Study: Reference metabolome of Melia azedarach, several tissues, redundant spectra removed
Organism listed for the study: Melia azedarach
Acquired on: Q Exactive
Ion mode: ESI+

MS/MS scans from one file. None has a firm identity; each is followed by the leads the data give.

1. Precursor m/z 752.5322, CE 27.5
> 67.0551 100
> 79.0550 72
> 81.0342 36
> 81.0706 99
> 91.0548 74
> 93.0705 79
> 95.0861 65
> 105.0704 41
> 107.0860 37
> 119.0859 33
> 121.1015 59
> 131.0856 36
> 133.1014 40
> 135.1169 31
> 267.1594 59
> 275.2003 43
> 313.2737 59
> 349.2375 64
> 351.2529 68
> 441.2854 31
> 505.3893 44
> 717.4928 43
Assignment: Fragments with one fitting formula: 135.1169 C10H15+, 133.1014 C10H13+, 131.0856 C10H11+, 121.1015 C9H13+, 119.0859 C9H11+, 107.0860 C8H11+, 105.0704 C8H9+, 95.0861 C7H11+, 93.0705 C7H9+, 91.0548 C7H7+, 81.0706 C6H9+, 81.0342 C5H5O+, 79.0550 C6H7+. Commonly read as 91.0548 (benzyl or tropylium), though other structures fit. No formula scored well. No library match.

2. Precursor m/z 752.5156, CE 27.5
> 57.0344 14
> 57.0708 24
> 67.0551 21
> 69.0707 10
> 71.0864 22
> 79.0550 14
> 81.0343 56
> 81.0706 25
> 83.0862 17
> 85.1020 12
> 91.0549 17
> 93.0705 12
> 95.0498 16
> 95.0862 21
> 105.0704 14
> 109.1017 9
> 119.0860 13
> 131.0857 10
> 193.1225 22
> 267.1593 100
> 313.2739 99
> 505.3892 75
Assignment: Formula candidates: C38H74NO13+ 0.51. If C38H74NO13+: fragments: 313.2739 C19H37O3+, 267.1593 C15H23O4+, 193.1225 C12H17O2+, 131.0857 C10H11+, 119.0860 C9H11+, 109.1017 C8H13+, 105.0704 C8H9+, 95.0862 C7H11+, 95.0498 C6H7O+, 93.0705 C7H9+, 91.0549 C7H7+, 85.1020 C6H13+, 83.0862 C6H11+, 81.0706 C6H9+, 81.0343 C5H5O+, 79.0550 C6H7+, 71.0864 C5H11+, 69.0707 C5H9+, 67.0551 C5H7+, 57.0708 C4H9+, 57.0344 C3H5O+. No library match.

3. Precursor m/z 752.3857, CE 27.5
> 55.0552 55 <C4H7+>
> 83.0499 100 <C5H7O+>
> 91.0548 12 <C7H7+>
> 103.0549 17 <C8H7+>
> 105.0342 11 <C7H5O+>
> 105.0705 23 <C8H9+>
> 119.0860 14 <C9H11+>
> 131.0494 25 <C9H7O+>
> 133.1017 13 <C10H13+>
> 143.0858 14 <C11H11+>
> 145.1014 11 <C11H13+>
> 147.0807 12 <C10H11O+>
> 157.1014 21 <C12H13+>
> 161.0600 11 <C10H9O2+>
> 169.1016 12 <C13H13+>
> 171.1172 43 <C13H15+>
> 183.1169 31 <C14H15+>
> 185.1328 29 <C14H17+>
> 213.1277 27 <C15H17O+>
> 245.1539 21 <C16H21O2+>
> 451.2125 11
> 625.3004 12 <C35H45O10+>
Assignment: C38H58NO14+; most likely C38H54O14 as [M+NH4]+. No structure assigned. Estimated probability 0.78.

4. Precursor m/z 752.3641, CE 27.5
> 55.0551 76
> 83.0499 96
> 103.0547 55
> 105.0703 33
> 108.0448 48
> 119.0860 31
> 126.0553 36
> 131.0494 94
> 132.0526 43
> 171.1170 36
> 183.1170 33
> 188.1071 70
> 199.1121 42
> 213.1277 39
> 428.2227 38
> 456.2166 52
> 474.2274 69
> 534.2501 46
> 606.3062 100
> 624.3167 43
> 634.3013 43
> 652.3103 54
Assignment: Mass differences fit C6H10O4 to 606.3062. Fragments with one fitting formula: 171.1170 C13H15+, 126.0553 C6H8NO2+, 119.0860 C9H11+, 108.0448 C6H6NO+, 105.0703 C8H9+, 103.0547 C8H7+, 83.0499 C5H7O+. Formula candidates: C41H54NO12+ 0.48. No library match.

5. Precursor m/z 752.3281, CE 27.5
> 67.0551 5 <C5H7+>
> 91.0549 8 <C7H7+>
> 95.0498 6 <C6H7O+>
> 103.0548 42 <C8H7+>
> 105.0704 14 <C8H9+>
> 119.0860 9 <C9H11+>
> 131.0494 100 <C9H7O+>
> 131.0859 6 <C10H11+>
> 143.0859 7 <C11H11+>
> 145.0651 11 <C10H9O+>
> 145.1013 6 <C11H13+>
> 147.0806 7 <C10H11O+>
> 159.0809 7 <C11H11O+>
> 173.0961 5 <C12H13O+>
> 187.0757 5 <C12H11O2+>
> 217.0857 9 <C13H13O3+>
> 231.1003 6
> 233.1155 6
> 261.1109 6
> 447.1808 7 <C27H27O6+>
> 465.1901 10
> 699.2806 10 <C40H43O11+>
Assignment: Tentative composition C40H50NO13+. Estimated probability 0.80.

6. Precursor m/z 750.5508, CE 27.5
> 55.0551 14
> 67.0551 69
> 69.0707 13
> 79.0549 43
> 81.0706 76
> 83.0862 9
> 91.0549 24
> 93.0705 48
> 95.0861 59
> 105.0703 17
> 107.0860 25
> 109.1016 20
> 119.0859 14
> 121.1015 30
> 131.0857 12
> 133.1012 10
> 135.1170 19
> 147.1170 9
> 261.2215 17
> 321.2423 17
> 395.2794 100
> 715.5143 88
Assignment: Mass differences fit H2O + NH3 to 715.5143. Formula candidates: C43H76NO9+ 0.72. Top candidate: [M+H]+ of C43H75NO9. If C43H76NO9+: fragments: 715.5143 C43H71O8+, 395.2794 C23H39O5+, 321.2423 C20H33O3+, 261.2215 C18H29O+, 147.1170 C11H15+, 135.1170 C10H15+, 133.1012 C10H13+, 131.0857 C10H11+, 121.1015 C9H13+, 119.0859 C9H11+, 109.1016 C8H13+, 107.0860 C8H11+, 105.0703 C8H9+, 95.0861 C7H11+, 93.0705 C7H9+, 91.0549 C7H7+, 83.0862 C6H11+, 81.0706 C6H9+, 79.0549 C6H7+, 69.0707 C5H9+, 67.0551 C5H7+, 55.0551 C4H7+. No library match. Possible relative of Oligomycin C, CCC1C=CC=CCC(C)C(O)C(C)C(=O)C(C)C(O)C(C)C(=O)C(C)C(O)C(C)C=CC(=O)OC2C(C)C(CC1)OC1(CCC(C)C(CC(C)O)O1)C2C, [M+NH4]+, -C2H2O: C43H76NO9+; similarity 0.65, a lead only.

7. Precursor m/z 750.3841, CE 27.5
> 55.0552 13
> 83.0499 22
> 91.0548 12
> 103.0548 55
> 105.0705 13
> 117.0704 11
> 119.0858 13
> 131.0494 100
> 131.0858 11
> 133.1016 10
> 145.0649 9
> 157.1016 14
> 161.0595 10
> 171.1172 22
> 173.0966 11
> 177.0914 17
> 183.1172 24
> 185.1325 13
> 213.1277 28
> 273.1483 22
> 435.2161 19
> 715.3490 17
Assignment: Mass differences fit H2O + NH3 to 715.3490. Fragments with one fitting formula: 171.1172 C13H15+, 157.1016 C12H13+, 133.1016 C10H13+, 131.0858 C10H11+, 119.0858 C9H11+, 117.0704 C9H9+, 105.0705 C8H9+, 103.0548 C8H7+, 91.0548 C7H7+. Formula candidates: C42H56NO11+ 0.13. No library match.

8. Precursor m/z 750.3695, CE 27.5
> 55.0552 54 <C4H7+>
> 83.0499 100 <C5H7O+>
> 91.0548 19 <C7H7+>
> 105.0703 19 <C8H9+>
> 117.0701 16 <C9H9+>
> 145.0649 22 <C10H9O+>
> 157.1017 20 <C12H13+>
> 161.0598 16 <C10H9O2+>
> 171.1170 44 <C13H15+>
> 183.1170 34 <C14H15+>
> 185.1328 35 <C14H17+>
> 199.1116 16 <C14H15O+>
> 213.1275 29 <C15H17O+>
> 245.1543 18 <C16H21O2+>
> 273.1475 18
> 331.1690 16
> 343.1696 17 <C24H23O2+>
> 357.1860 17 <C25H25O2+>
> 403.1902 18 <C26H27O4+>
> 417.2063 29
> 435.2174 34 <C27H31O5+>
> 637.3013 22 <C36H45O10+>
Assignment: C38H56NO14+; most likely C38H52O14 as [M+NH4]+. No structure assigned. Estimated probability 0.75.
